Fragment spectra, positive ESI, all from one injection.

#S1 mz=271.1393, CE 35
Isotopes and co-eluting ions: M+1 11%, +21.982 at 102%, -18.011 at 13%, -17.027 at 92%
Strong, over 25%: 98.060 [C5H8NO+] 126.054 [C6H8NO2+] 143.081 [C6H11N2O2+] | Weak, up to 25%: 70.065 [C4H8N+] 139.050 [C6H7N2O2+] 140.034 [C6H6NO3+] 226.118
Result: Ion C11H19N4O4+, likely [M+H]+ of C11H18N4O4; structure open. Likely class: Carboxylic acids and derivatives. It comes off at 6.2 min.

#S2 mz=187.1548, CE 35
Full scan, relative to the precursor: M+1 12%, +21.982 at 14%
Strong, over 25%: 72.080 [C4H10N+] 88.021 118.967 119.975 128.106 [C7H14NO+ loss of CH5N3] 170.128 [C8H16N3O+ loss of NH3] 187.155 [C8H19N4O+ (precursor)] | Weak, up to 25%: 55.054 [C4H7+] 83.085 [C6H11+] 100.956 114.102 [C5H12N3+ loss of C3H7NO] 127.122 [C7H15N2+ loss of CH4N2O] 128.070 142.990
Result: Tentatively C3:0 Agmatine, CCC(=O)NCCCCNC(=N)N (C8H18N4O, [M+H]+). Likely class: Carboxylic acids and derivatives. It comes off at 6.2 min.
Candidates for C8H18N4O [M+H]+, with the chance of each: C3:0 Agmatine, CCC(=O)NCCCCNC(=N)N, p=0.64 | other, p=0.36

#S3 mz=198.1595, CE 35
Strong, over 25%: 85.076 [C4H9N2+] 91.054 [C7H7+] 198.159 [C10H20N3O+ (precursor)] | Weak, up to 25%: 70.065 [C4H8N+] 72.080 [C4H10N+] 114.091 [C6H12NO+ loss of C4H8N2] 177.214
Result: Ion C10H20N3O+, likely [M+H]+ of C10H19N3O; structure open. It comes off at 6.2 min.

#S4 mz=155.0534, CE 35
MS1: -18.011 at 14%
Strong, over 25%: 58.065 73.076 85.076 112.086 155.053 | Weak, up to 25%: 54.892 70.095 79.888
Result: Unknown. It comes off at 6.3 min.

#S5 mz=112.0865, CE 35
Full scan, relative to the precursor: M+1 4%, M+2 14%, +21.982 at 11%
Strong, over 25%: 70.065 [C4H8N+ loss of CH2N2]
Result: Ion C5H10N3+, likely [M+H]+ of C5H9N3; structure open. It comes off at 6.3 min.
Candidates for C5H9N3 [M+H]+, with the chance of each: 2,5-dihydropyrrole-1-carboximidamide, N=C(N)N1CC=CC1, p=0.30 | pyrrolidin-2-ylcyanamide, N#CNC1CCCN1, p=0.17 | other, p=0.53

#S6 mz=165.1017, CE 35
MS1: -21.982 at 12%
Strong, over 25%: 165.102 [C9H13N2O+ (precursor)] | Weak, up to 25%: 70.065 [C4H8N+ loss of C5H5NO] 82.892 86.048 109.075 [C6H9N2+ loss of C3H4O] 111.965 132.068 [C8H8N2+•] 137.070 [C7H9N2O+ loss of C2H4] 147.090 [C9H11N2+ loss of H2O] 159.161
Result: Ion C9H13N2O+, likely [M+H]+ of C9H12N2O; structure open. It comes off at 6.3 min.

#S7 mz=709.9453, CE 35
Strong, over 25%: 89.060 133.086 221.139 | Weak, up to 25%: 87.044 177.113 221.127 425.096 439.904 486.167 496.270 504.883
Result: No confident match or formula. The spectrum may be mixed. It comes off at 6.3 min.

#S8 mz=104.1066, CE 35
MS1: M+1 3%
Strong, over 25%: 60.080 [C3H10N+ loss of C2H4O] 104.106 [C5H14NO+ (precursor)] | Weak, up to 25%: 58.065 [C3H8N+ loss of C2H6O] 59.073
Result: Tentatively Choline, C[N+](C)(C)CCO (C5H14NO, [M]+). Likely class: Organonitrogen compounds. It comes off at 6.3 min.
Candidates for C5H14NO [M]+, with the chance of each: Choline, C[N+](C)(C)CCO, p=0.58 | other, p=0.42

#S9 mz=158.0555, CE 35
Strong, over 25%: 61.039 | Weak, up to 25%: 52.966 70.065 90.899 98.023 [C4H4NO2+ loss of CH4N2O] 112.991 158.055 [C5H8N3O3+ (precursor)]
Result: Ion C5H8N3O3+, likely [M+H]+ of C5H7N3O3; structure open. It comes off at 6.3 min.

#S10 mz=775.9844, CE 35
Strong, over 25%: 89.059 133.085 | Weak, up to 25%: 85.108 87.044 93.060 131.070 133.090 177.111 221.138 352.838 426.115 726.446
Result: Unknown. The spectrum may be mixed. It comes off at 6.3 min.

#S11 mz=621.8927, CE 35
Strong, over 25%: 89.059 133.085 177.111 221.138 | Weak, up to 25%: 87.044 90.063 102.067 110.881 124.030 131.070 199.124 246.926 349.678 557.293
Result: Not annotated. The spectrum may be mixed. It comes off at 6.3 min.

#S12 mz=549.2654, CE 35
Strong, over 25%: 89.059 [C4H9O2+] 133.085 [C6H13O3+] 136.075 [C8H10NO+] | Weak, up to 25%: 73.028 [C3H5O2+] 85.101 [C6H13+] 87.044 [C4H7O2+] 177.111 [C8H17O4+] 221.138 223.107 [C11H15N2O3+] 429.212 [C22H29N4O5+] 447.223 457.208 [C23H29N4O6+ loss of C2H8N2O2] 475.218 532.238 [C25H34N5O8+ loss of NH3]
Result: Ion formula probably C25H37N6O8+. The spectrum may be mixed. It comes off at 6.4 min.

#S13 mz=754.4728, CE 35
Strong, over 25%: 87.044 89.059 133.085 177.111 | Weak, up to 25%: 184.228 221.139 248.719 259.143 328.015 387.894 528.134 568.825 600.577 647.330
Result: Unassigned. The spectrum may be mixed. It comes off at 6.4 min.

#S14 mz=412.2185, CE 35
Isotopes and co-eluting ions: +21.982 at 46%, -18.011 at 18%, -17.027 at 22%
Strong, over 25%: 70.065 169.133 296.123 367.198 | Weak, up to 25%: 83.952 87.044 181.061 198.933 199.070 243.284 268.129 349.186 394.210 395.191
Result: Neutral losses: CH3NO to 367.198. It comes off at 6.4 min.

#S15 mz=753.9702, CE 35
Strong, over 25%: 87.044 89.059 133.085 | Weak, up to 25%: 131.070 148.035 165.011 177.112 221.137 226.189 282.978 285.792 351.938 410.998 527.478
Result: Unknown. The spectrum may be mixed. It comes off at 6.4 min.

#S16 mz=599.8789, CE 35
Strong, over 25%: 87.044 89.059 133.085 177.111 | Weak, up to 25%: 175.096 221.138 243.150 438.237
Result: No confident match or formula. The spectrum may be mixed. It comes off at 6.4 min.

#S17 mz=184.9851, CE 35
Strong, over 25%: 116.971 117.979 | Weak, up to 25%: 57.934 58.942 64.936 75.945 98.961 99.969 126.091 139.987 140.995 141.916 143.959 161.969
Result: Likely inorganic or metal-containing ion. It comes off at 6.4 min.

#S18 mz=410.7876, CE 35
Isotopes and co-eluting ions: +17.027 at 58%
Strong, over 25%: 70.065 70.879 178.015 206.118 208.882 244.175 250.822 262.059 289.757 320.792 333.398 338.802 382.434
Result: Likely inorganic or metal-containing ion. This scan alone may not settle the call. It comes off at 6.4 min.

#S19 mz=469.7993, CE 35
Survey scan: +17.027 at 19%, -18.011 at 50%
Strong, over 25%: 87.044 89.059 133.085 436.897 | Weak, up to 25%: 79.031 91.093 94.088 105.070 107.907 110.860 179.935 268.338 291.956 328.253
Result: Not annotated. It comes off at 6.4 min.

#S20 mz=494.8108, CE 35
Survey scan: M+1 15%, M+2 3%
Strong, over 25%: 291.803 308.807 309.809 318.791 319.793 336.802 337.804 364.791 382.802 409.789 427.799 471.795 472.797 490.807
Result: Likely inorganic or metal-containing ion. It comes off at 6.4 min.

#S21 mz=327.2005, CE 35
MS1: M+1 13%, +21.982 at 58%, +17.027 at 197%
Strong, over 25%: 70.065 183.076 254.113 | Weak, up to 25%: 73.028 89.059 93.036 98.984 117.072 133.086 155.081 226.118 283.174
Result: Tentative formulas, best first: C15H27N4O4+ (81% of fragment height). It comes off at 6.5 min.

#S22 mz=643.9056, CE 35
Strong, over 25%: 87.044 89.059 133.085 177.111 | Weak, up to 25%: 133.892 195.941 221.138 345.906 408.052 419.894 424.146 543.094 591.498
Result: Unassigned. The spectrum may be mixed. It comes off at 6.5 min.

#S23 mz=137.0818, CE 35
Strong, over 25%: 137.082 [C6H9N4+ (precursor)] | Weak, up to 25%: 58.969 91.029 [C5H3N2+ loss of CH6N2] 95.060 [C5H7N2+ loss of CH2N2] 110.034 119.035 120.055 [C6H6N3+ loss of NH3]
Result: Ion C6H9N4+, likely [M+H]+ of C6H8N4; structure open. It comes off at 6.5 min.
Candidates for C6H8N4 [M+H]+, with the chance of each: Pyraxinine, N=C(N)Nc1cccnc1, p=0.08 | 1,2-dihydropyrazolo[1,5-a]pyrimidin-5-amine, NC1=NC2=CCNN2C=C1, p=0.03 | other, p=0.89

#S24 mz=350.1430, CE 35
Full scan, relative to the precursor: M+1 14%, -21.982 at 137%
Strong, over 25%: 350.143 [C13H21N5NaO5+ (precursor)] | Weak, up to 25%: 89.059 [C4H9O2+] 151.096 [C6H15O4+] 243.004 248.098 321.703 336.889
Result: Ion C13H21N5NaO5+, likely [M+Na]+ of C13H21N5O5; structure open. This ion alone may not settle the call. It comes off at 6.5 min.

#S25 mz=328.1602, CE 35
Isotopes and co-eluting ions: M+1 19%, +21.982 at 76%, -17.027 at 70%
Strong, over 25%: 70.065 [C4H8N+] 183.076 [C8H11N2O3+] 254.113 [C11H16N3O4+ loss of C2H6N2O] | Weak, up to 25%: 75.026 89.059 [C4H9O2+] 93.036 108.949 112.075 [C6H10NO+] 130.085 155.081 [C7H11N2O2+] 191.791 226.118 [C10H16N3O3+] 283.173 311.134 [C13H19N4O5+ loss of NH3]
Result: Ion C13H22N5O5+, likely [M+H]+ of C13H21N5O5; structure open. It comes off at 6.5 min.
Candidates for C13H21N5O5 [M+H]+, with the chance of each: CC(NC(=O)C1CCCN1C(=O)CNC=O)C(=O)NCC(N)=O (in silico), p=0.19 | other, p=0.81

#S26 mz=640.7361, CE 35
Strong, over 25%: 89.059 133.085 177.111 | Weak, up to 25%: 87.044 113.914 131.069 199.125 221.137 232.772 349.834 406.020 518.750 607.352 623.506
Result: No confident match or formula. The spectrum may be mixed. It comes off at 6.5 min.

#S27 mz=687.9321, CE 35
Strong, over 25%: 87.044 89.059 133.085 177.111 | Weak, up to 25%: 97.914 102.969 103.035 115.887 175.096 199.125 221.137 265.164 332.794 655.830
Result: No annotation. The spectrum may be mixed. It comes off at 6.5 min.

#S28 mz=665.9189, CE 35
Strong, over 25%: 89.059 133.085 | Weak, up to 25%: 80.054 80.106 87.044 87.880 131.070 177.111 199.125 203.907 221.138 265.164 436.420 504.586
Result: No annotation. The spectrum may be mixed. It comes off at 6.5 min.

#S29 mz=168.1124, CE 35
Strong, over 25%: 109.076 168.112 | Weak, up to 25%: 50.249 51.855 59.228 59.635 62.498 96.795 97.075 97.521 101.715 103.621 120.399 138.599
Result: Ion formula C8H14N3O+; adduct and structure open. This scan alone may not settle the call. Much of the strong signal is not assigned to this ion. It comes off at 6.5 min.

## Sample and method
Organism: Homo sapiens
Acquired on: Obitrap ID-X Tribrid
Study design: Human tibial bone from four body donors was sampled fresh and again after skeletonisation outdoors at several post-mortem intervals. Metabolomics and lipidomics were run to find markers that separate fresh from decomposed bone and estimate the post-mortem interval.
Material: tibial bone
Clinical group: deceased body donor
Method: HILIC, positive ESI, metabolomics
Decomposition stage: Fresh
Time: 2-10 days (fresh, pre-placement)
Data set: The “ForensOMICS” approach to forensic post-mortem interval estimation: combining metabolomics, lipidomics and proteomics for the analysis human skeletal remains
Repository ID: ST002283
